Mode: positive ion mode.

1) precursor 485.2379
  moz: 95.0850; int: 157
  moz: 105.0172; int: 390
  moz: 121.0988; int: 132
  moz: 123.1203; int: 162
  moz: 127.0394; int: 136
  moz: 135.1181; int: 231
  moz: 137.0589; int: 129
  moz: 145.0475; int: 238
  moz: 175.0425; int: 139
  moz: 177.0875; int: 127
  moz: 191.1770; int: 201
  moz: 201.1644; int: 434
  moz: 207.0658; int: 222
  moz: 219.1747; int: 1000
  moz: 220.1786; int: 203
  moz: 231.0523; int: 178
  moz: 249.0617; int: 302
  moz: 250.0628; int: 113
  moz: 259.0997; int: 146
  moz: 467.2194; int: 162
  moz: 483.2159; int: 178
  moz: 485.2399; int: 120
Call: Tentative composition C24H37O10+. Estimated probability 0.59. Retention 2.8 min.
Peak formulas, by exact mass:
95.0850 = C7H11+
105.0172 = C3H5O4+
127.0394 = C6H7O3+
135.1181 = C10H15+
137.0589 = C8H9O2+
201.1644 = C15H21+
207.0658 = C11H11O4+
219.1747 = C15H23O+
249.0617 = C9H13O8+
485.2399 = precursor

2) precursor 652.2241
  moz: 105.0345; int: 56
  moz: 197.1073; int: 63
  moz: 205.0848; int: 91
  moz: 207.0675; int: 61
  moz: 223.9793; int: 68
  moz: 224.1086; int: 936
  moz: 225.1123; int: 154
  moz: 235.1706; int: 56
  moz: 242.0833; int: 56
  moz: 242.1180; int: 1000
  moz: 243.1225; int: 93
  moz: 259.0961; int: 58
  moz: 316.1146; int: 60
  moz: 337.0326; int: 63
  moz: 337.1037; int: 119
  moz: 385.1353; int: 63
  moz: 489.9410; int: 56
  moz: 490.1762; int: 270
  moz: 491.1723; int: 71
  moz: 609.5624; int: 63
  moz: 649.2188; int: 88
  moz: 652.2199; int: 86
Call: Tentative composition C30H38NO15+. Estimated probability 0.57. Retention 2.8 min.
Peak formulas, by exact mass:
105.0345 = C7H5O+
205.0848 = C12H13O3+
224.1086 = C15H14NO+
235.1706 = C15H23O2+
242.0833 = C14H12NO3+
242.1180 = C15H16NO2+
259.0961 = C15H15O4+
385.1353 = C14H25O12+
652.2199 = precursor

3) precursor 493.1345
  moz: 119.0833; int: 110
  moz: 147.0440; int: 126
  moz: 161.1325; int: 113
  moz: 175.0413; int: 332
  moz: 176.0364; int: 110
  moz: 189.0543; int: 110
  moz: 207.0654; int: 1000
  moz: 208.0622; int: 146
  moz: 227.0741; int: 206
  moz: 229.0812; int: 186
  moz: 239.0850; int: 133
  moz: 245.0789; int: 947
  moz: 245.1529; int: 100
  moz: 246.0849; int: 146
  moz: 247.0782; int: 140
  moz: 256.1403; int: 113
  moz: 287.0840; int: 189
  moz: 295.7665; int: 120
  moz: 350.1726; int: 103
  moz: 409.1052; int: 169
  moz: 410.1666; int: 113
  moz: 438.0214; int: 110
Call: Tentative composition C23H25O12+. A better scan would help confirm this. Estimated probability 0.89. Retention 3.0 min.
Peak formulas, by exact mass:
147.0440 = C9H7O2+
161.1325 = C12H17+
189.0543 = C11H9O3+
207.0654 = C11H11O4+
239.0850 = C19H11+
245.0789 = C14H13O4+
245.1529 = C16H21O2+

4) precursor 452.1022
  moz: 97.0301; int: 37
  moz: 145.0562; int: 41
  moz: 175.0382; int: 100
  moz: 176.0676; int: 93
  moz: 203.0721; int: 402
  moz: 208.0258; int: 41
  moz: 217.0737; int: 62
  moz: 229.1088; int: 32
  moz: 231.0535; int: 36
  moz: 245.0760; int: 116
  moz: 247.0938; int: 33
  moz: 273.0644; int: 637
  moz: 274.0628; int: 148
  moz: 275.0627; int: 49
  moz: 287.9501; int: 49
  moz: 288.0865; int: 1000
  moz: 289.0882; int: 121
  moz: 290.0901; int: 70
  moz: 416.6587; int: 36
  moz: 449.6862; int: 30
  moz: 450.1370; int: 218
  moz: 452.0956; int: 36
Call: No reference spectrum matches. No confident formula. Retention 3.2 min.

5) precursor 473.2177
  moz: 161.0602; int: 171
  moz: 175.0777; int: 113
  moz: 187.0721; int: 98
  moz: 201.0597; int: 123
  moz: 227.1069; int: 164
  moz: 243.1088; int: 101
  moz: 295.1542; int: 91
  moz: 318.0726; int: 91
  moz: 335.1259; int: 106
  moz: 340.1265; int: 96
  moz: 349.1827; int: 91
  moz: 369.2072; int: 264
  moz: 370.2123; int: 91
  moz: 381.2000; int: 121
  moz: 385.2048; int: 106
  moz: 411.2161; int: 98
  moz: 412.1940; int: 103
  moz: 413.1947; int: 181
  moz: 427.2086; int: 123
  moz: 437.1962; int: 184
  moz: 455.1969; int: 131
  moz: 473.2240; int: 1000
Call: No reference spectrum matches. No confident formula. Losses from the precursor: 2 H2O to 437.1962, C2H4O2 to 413.1947. Retention 3.1 min.

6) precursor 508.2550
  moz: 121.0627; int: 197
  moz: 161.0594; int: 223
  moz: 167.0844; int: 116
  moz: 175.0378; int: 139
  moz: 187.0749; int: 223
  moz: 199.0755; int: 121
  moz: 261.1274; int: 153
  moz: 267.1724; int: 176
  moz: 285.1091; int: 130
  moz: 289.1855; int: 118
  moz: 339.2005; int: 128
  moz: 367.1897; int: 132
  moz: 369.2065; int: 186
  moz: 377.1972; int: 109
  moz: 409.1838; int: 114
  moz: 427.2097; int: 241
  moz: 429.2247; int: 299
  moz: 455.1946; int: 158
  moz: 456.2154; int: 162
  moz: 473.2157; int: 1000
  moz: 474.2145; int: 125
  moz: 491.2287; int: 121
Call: Tentative composition C26H38NO9+. A better scan would help confirm this. Estimated probability 0.82. Retention 3.1 min.
Peak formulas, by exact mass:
161.0594 = C10H9O2+
167.0844 = C13H11+
175.0378 = C10H7O3+
187.0749 = C12H11O2+
199.0755 = C13H11O2+
261.1274 = C19H17O+
267.1724 = C19H23O+
339.2005 = C15H31O8+
367.1897 = C23H27O4+
369.2065 = C23H29O4+
377.1972 = C21H29O6+
409.1838 = C21H29O8+
427.2097 = C25H31O6+
429.2247 = C25H33O6+
473.2157 = C26H33O8+
474.2145 = C25H32NO8+
491.2287 = C26H35O9+

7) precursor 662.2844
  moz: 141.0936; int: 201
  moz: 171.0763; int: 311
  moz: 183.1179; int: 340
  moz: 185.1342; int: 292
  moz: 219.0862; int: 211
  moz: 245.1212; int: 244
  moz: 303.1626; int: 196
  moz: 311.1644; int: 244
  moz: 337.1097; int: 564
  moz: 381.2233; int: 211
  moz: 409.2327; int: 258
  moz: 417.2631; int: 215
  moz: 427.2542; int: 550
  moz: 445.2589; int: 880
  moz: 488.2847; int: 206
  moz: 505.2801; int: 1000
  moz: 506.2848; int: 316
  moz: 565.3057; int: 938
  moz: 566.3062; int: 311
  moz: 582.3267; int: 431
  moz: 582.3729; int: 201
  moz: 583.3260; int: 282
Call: Tentative composition C30H48NO13S+. A better scan would help confirm this. Estimated probability 0.81. Retention 3.2 min.
Peak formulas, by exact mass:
183.1179 = C14H15+
185.1342 = C11H21S+
219.0862 = C9H15O6+
245.1212 = C12H21O3S+
303.1626 = C15H27O4S+
311.1644 = C20H23O3+
565.3057 = C30H45O10+
582.3267 = C30H48NO10+

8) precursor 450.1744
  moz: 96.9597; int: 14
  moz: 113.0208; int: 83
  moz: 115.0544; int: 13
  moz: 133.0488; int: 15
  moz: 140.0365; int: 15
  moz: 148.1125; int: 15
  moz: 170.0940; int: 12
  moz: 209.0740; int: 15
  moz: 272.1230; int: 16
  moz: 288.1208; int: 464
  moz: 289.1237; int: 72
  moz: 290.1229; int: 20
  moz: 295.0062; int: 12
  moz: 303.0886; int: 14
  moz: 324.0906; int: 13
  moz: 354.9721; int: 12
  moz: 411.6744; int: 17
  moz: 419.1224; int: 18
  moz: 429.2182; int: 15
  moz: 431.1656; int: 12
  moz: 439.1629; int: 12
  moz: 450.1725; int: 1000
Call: C20H29NNaO9+; most likely C20H29NO9 as [M+Na]+. No structure assigned. Estimated probability 0.90. Retention 3.0 min.
Peak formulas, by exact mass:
113.0208 = C3H6NaO3+
288.1208 = C14H19NNaO4+
450.1725 = precursor

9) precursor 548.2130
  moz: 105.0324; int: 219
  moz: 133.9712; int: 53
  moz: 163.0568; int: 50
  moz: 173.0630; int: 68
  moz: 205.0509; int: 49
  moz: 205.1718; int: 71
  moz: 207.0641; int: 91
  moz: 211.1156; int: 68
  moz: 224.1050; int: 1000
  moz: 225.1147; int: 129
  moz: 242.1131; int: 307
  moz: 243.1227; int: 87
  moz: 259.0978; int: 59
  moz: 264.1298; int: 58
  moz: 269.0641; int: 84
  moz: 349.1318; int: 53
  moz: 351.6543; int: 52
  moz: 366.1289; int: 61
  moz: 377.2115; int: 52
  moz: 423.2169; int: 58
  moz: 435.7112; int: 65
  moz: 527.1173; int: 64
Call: Tentative composition C27H34NO11+. Estimated probability 0.54. Retention 3.1 min.
Candidates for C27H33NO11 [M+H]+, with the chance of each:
C=Cc1ccc(C=Nc2ccc(OC3OC(CO)C(OC4OC(CO)C(O)C(O)C4O)C(O)C3O)cc2)cc1 (10%)
something else (90%)
Peak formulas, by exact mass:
105.0324 = C7H5O+
133.9712 = C2NO6+
205.0509 = C11H9O4+
207.0641 = C11H11O4+
243.1227 = C12H19O5+
259.0978 = C15H15O4+
269.0641 = C12H13O7+
377.2115 = C25H29O3+
423.2169 = C26H31O5+

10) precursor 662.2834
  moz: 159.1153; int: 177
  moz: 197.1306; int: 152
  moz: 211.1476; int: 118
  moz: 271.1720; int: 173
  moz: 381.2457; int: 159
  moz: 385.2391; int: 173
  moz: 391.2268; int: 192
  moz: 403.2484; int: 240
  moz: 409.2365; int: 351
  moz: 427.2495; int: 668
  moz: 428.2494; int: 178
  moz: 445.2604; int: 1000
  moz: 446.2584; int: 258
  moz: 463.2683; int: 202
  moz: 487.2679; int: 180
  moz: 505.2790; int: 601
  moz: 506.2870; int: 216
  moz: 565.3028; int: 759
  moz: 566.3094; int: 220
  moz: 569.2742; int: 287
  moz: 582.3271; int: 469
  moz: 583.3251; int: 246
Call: Tentative composition C30H48NO13S+. Estimated probability 0.82. Retention 3.2 min.
Peak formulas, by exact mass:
211.1476 = C16H19+
271.1720 = C15H27O2S+
391.2268 = C23H35O3S+
487.2679 = C28H39O7+
565.3028 = C30H45O10+
569.2742 = C29H45O9S+
582.3271 = C30H48NO10+

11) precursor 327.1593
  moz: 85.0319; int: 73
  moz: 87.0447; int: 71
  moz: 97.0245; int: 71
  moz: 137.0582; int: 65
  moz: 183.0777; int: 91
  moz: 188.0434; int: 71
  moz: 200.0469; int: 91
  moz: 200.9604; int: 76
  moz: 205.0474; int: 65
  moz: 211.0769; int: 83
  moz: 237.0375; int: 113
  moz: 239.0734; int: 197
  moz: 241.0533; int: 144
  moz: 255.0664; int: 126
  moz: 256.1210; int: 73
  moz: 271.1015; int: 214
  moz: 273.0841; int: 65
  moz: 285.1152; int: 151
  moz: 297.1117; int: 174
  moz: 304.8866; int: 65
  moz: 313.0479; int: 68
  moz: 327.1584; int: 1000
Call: Tentative composition C20H23O4+. Retention 2.7 min.

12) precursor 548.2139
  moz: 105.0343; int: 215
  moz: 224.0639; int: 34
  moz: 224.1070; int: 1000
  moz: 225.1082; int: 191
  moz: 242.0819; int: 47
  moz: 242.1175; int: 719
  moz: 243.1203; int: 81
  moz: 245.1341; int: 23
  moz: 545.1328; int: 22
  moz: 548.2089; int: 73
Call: Tentative composition C27H34NO11+. A better scan would help confirm this. Estimated probability 0.80. Retention 3.1 min.
Candidates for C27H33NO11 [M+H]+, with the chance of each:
C=Cc1ccc(C=Nc2ccc(OC3OC(CO)C(OC4OC(CO)C(O)C(O)C4O)C(O)C3O)cc2)cc1 (12%)
something else (88%)
Peak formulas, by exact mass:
105.0343 = C7H5O+
224.1070 = C15H14NO+
242.0819 = C14H12NO3+
242.1175 = C15H16NO2+
548.2089 = precursor

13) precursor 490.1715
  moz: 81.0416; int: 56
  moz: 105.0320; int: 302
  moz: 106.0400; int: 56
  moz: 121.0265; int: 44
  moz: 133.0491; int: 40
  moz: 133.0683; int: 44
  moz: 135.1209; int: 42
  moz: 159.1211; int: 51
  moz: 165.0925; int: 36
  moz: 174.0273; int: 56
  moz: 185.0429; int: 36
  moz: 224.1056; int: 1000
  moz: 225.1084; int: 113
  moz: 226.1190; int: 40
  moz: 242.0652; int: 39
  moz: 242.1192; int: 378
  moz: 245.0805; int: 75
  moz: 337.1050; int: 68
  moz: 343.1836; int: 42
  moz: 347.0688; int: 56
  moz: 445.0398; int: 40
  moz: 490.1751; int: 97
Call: C24H28NO10+; most likely C24H27NO10 as [M+H]+. No structure assigned. A better scan would help confirm this. Estimated probability 0.71. Retention 3.0 min.
Candidates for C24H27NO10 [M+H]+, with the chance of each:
O=C(O)CC(=O)OCC1OC(OC(CNC(=O)c2ccccc2)c2ccccc2)C(O)C(O)C1O (in silico) (14%)
something else (86%)
Peak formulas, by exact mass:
133.0491 = C5H9O4+
224.1056 = C15H14NO+
242.1192 = C15H16NO2+
245.0805 = C14H13O4+
337.1050 = C20H17O5+
490.1751 = precursor

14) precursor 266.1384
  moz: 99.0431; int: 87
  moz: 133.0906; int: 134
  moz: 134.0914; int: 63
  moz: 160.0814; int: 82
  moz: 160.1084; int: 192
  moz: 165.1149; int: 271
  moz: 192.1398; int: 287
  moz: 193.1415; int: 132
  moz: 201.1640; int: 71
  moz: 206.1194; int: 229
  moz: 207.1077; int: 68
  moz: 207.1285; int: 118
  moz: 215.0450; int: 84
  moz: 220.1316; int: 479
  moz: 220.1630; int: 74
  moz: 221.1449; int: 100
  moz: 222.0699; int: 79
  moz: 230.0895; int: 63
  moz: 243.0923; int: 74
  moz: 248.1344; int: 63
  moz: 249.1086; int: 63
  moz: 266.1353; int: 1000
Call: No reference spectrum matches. Formula candidates: C14H20NO4+ (35% of fragment height). The first would be C14H19NO4 as [M+H]+. Assuming C14H20NO4+: peaks explained: 220.1316 C13H18NO2+, 192.1398 C12H18NO+, 99.0431 C5H7O2+. Losses from the precursor: CH2O2 to 220.1316, C2H2O3 to 192.1398. Retention 3.0 min.

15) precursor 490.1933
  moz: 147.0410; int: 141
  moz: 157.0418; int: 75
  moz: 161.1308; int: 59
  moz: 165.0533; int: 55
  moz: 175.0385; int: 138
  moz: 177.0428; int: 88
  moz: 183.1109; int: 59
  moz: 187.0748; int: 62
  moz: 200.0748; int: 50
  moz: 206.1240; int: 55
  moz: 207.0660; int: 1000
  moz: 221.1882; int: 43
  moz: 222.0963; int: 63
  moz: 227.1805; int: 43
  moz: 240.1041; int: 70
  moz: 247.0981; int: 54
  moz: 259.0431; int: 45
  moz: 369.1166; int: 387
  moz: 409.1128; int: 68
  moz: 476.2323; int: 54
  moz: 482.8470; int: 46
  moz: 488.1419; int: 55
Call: Tentative composition C21H32NO12+. Estimated probability 0.57. Retention 2.9 min.
Candidates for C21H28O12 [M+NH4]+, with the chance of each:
COc1cc(C=CC(=O)OCC2OC(OC(C)(C)C(=O)O)C(O)C(O)C2O)cc(OC)c1O (37%)
something else (63%)
Peak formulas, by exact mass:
165.0533 = C9H9O3+
175.0385 = C10H7O3+
187.0748 = C12H11O2+
200.0748 = C5H14NO7+
207.0660 = C11H11O4+
221.1882 = C15H25O+
222.0963 = C8H16NO6+
227.1805 = C17H23+
240.1041 = C15H14NO2+
247.0981 = C14H15O4+
259.0431 = C10H11O8+
369.1166 = C17H21O9+
409.1128 = C19H21O10+

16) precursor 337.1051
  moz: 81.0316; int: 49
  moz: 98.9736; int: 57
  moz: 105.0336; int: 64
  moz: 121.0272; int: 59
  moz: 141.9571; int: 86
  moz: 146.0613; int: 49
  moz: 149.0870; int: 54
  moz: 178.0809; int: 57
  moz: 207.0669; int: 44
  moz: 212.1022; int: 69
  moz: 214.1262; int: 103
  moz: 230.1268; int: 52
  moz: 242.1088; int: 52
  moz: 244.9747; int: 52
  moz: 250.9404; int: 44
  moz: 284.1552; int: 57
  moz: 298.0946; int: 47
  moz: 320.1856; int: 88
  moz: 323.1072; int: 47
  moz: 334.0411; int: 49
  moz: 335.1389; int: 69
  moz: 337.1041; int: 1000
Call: Tentative composition C20H17O5+. A better scan would help confirm this. Retention 3.1 min.

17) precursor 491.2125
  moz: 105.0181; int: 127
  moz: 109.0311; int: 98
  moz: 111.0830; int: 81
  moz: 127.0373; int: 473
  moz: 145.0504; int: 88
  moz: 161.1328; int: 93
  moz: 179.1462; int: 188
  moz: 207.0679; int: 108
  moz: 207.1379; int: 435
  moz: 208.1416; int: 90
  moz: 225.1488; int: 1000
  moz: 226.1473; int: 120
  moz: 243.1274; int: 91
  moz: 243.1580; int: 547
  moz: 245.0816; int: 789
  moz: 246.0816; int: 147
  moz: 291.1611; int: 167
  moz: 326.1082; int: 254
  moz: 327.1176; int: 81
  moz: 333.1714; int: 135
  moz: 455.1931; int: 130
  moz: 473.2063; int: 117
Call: Tentative composition C22H35O12+. Estimated probability 0.88. Retention 2.7 min.
Peak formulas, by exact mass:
105.0181 = C3H5O4+
145.0504 = C6H9O4+
161.1328 = C12H17+
207.1379 = C13H19O2+
225.1488 = C13H21O3+
243.1580 = C13H23O4+
245.0816 = C14H13O4+
291.1611 = C17H23O4+
333.1714 = C19H25O5+
455.1931 = C22H31O10+

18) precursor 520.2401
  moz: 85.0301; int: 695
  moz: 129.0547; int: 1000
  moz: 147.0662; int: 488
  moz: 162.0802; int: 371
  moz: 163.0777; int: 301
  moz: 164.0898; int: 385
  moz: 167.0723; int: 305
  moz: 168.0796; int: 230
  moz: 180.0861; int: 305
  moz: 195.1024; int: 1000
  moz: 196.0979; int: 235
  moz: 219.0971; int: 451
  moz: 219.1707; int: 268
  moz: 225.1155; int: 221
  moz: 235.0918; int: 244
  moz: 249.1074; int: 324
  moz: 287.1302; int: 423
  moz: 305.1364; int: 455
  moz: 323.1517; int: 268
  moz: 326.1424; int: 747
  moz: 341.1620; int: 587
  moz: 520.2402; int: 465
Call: Ion formula C23H38NO12+; adduct and structure open. A better scan would help confirm this. Estimated probability 0.97. Retention 3.0 min.
Peak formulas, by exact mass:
129.0547 = C6H9O3+
147.0662 = C6H11O4+
168.0796 = C12H10N+
180.0861 = C6H14NO5+
195.1024 = C11H15O3+
196.0979 = C10H14NO3+
326.1424 = C12H24NO9+
520.2402 = precursor

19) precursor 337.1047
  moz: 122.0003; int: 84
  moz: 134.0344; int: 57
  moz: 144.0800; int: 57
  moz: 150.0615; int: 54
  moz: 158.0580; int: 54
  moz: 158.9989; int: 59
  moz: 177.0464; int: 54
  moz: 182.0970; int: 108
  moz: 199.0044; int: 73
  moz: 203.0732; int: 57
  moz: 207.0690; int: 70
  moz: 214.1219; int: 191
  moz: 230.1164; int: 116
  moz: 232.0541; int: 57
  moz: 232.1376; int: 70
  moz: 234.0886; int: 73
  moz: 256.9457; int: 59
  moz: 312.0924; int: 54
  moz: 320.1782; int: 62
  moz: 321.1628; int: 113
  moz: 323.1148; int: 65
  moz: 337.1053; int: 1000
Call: Tentative composition C20H17O5+. A better scan would help confirm this. Retention 3.2 min.

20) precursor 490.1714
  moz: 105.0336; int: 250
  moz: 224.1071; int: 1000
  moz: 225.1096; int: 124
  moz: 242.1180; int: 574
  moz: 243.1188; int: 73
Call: Tentative composition C24H28NO10+. Estimated probability 0.77. Retention 3.1 min.
Peak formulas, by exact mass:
105.0336 = C7H5O+
224.1071 = C15H14NO+
242.1180 = C15H16NO2+

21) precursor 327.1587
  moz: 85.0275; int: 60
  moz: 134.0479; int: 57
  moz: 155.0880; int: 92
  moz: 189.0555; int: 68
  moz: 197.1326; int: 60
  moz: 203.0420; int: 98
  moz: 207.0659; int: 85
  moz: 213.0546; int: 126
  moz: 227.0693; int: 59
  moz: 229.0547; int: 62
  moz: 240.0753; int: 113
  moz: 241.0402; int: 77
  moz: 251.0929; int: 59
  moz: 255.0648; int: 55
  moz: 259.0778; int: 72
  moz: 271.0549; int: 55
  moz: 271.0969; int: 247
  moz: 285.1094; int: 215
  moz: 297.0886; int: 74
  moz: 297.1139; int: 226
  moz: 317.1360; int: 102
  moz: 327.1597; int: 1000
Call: Ion formula C20H23O4+; adduct and structure open. Retention 2.7 min.

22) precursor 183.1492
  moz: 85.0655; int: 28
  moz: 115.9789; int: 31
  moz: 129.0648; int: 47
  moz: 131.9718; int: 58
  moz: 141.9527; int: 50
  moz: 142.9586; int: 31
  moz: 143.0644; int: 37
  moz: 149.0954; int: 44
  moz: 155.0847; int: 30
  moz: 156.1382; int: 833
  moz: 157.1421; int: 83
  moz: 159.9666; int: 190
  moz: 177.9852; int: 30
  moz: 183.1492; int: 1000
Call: C10H19N2O+; most likely C10H18N2O as [M+H]+. No structure assigned. A better scan would help confirm this. Estimated probability 0.86. Retention 2.9 min.
Peak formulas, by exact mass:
156.1382 = C9H18NO+
183.1492 = precursor

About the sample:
Source: Citrus sinensis
Instrument: maXis 4G
Preparation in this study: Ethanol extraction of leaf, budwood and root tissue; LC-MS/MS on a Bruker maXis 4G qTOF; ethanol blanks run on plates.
Setting: orchard grove
Genotype: rootstock Swingle
Extract: ethanol
Health: Survivor
Strain: Hamlin scion
Disease rating: 1
Material: Roots
Title: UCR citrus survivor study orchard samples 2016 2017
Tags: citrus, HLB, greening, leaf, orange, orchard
